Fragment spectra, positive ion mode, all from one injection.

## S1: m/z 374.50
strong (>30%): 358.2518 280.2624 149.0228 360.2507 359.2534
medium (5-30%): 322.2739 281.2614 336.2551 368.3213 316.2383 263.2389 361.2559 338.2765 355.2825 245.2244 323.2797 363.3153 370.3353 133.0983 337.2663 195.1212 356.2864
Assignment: Reads as siloxane background ion. This scan alone may not settle the call. Estimated probability 0.93. Retention 22.9 min.

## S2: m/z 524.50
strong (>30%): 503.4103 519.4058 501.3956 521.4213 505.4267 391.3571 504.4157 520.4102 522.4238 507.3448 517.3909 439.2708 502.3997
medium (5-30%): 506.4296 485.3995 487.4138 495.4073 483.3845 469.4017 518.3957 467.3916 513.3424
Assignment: Reads as siloxane background ion. This scan alone may not settle the call. Estimated probability 0.93. Retention 22.9 min.

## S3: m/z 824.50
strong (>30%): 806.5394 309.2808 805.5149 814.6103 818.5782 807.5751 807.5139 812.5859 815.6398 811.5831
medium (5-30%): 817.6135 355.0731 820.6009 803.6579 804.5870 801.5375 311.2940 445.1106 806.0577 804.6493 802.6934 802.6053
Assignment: Reads as siloxane background ion. This scan alone may not settle the call. Estimated probability 0.93. Retention 22.9 min.

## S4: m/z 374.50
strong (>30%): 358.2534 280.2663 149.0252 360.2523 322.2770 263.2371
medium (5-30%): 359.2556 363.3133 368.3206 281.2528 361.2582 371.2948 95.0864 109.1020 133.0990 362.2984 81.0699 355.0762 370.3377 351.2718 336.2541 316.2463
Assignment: Reads as siloxane background ion. This scan alone may not settle the call. Estimated probability 0.93. Retention 22.9 min.

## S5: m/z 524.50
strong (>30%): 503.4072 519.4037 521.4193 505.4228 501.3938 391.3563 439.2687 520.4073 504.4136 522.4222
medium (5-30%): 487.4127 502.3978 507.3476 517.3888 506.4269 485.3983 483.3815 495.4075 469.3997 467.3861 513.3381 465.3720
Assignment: Reads as siloxane background ion. This scan alone may not settle the call. Estimated probability 0.93. Retention 22.9 min.

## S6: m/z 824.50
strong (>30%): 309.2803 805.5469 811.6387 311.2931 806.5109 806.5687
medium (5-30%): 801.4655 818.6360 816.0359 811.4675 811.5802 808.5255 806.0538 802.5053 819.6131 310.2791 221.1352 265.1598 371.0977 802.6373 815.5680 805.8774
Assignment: Reads as siloxane background ion. This scan alone may not settle the call. Estimated probability 0.93. Retention 22.9 min.

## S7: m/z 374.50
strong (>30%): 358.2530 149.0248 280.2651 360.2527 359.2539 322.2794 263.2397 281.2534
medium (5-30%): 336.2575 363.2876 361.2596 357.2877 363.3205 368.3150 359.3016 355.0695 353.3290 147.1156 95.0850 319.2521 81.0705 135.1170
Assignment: Reads as siloxane background ion. This scan alone may not settle the call. Estimated probability 0.93. Retention 22.9 min.

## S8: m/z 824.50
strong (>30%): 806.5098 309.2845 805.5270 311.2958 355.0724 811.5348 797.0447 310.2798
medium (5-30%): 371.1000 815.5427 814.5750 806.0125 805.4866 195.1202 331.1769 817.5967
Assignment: Reads as siloxane background ion. This scan alone may not settle the call. Estimated probability 0.93. Retention 22.9 min.

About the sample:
Organism: Homo sapiens
Instrument: TripleTOF 5600+
Clinical group: NASH with hepatocellular carcinoma
Method: SWATH positive mode
Material: serum
Dataset: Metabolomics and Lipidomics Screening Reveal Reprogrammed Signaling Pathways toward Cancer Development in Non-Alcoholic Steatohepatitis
